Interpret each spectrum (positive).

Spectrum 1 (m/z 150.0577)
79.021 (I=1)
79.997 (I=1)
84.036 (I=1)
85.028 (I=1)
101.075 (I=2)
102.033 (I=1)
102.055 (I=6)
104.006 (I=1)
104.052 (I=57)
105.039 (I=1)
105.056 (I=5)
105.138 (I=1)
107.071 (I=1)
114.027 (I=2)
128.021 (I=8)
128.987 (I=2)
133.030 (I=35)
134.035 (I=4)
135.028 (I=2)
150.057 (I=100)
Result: [M+H]+ of C5H11NO2S, probably Methionine, CSCCC(N)C(=O)O. A better scan would help confirm this. Estimated probability 0.81. Retention time: 20 s.
Peak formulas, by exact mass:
- 150.057 precursor
- 104.052 C4H10NS+ (loss of CH2O2)
- 102.055 C4H8NO2+ (loss of CH4S)
Candidates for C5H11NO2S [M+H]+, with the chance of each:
- Methionine, CSCCC(N)C(=O)O 0.81
- not listed 0.19

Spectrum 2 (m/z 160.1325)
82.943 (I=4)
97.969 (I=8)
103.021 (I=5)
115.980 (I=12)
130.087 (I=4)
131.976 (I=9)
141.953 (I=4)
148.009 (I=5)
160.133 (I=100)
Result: Ion formula probably C8H18NO2+. A better scan would help confirm this. Retention time: 22 s.

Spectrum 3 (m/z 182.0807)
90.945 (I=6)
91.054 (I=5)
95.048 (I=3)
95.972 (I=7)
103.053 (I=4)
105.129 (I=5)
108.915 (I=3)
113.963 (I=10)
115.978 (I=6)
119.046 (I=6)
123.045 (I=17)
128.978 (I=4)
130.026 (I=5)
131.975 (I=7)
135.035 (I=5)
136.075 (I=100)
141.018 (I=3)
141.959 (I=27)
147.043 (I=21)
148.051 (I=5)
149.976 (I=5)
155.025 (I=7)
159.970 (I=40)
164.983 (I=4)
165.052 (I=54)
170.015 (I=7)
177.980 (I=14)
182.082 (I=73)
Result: The ion is C9H12NO3+. A better scan would help confirm this. Retention time: 24 s.

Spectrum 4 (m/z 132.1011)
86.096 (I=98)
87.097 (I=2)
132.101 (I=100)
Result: C6H14NO2+; most likely C6H13NO2 as [M+H]+. No structure assigned. A better scan would help confirm this. Estimated probability 0.91. Retention time: 25 s.
Peak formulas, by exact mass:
- 132.101 precursor
- 86.096 C5H12N+ (loss of CH2O2)
Candidates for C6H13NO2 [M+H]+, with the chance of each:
- 2-(propylamino)propanoic acid, CCCNC(C)C(=O)O 0.09
- Leucine, CC(C)CC(N)C(=O)O 0.08
- not listed 0.83

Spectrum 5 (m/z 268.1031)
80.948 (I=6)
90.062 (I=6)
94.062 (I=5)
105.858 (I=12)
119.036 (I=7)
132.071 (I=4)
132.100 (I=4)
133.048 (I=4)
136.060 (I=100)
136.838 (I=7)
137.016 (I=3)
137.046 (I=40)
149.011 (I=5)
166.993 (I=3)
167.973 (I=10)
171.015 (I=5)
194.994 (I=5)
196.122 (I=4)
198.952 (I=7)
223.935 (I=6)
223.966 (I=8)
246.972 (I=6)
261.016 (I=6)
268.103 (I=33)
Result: [M+H]+ of C10H13N5O4; a weak lead is Adenosine, Nc1ncnc2c1ncn2C1OC(CO)C(O)C1O or something close to it. Estimated probability 0.60. Retention time: 26 s.
Peak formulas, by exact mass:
- 268.103 precursor
- 171.015 C4H3N4O4+ (loss of C6H11N)
- 137.046 C5H5N4O+
- 119.036 C5H3N4+
Candidates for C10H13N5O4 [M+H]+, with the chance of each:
- Adenosine, Nc1ncnc2c1ncn2C1OC(CO)C(O)C1O 0.29
- 2-(6-aminopurin-9-yl)-5-methoxyoxolane-3,4-diol, COC1OC(n2cnc3c(N)ncnc32)C(O)C1O 0.07
- not listed 0.64

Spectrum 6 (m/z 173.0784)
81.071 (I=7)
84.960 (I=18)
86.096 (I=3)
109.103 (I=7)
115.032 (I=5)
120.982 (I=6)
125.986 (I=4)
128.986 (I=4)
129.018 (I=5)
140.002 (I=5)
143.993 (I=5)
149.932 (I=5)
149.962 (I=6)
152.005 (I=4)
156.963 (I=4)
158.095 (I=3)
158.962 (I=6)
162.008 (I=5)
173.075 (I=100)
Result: No formula scored well. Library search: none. Retention time: 27 s.

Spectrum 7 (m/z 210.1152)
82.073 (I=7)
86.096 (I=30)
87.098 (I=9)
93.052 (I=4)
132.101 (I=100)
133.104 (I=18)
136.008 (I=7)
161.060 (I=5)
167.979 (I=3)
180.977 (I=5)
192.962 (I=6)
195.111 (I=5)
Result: By mass alone: 86.096 C5H12N+. Possible markers: 86.096 (leucine or isoleucine immonium). Formula candidates: C8H20NO3S+ (48% of fragment height). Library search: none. Retention time: 28 s.

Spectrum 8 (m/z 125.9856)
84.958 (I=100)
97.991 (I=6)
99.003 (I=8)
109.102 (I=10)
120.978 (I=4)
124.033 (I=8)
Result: Likely calcium adduct ion: CaC3H4NO2+. Estimated probability 0.65. Retention time: 30 s.

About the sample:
Sample origin: Mus musculus
MS platform: Bruker impact HD (Q-TOF)
Preparation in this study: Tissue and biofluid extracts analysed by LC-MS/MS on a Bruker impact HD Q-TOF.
Study design: Metabolomics of maternal and fetal tissues and biofluids in a mouse maternal immune stimulation (MIA) model at embryonic day 17.5. Dams were injected with saline or poly(I:C), and many organs were sampled to study the fetomaternal metabolome and the microbiome's role.
Time: embryonic day 17.5
Title: Maternal and fetal metabolites during MIA (mouse) E17.5
Accession: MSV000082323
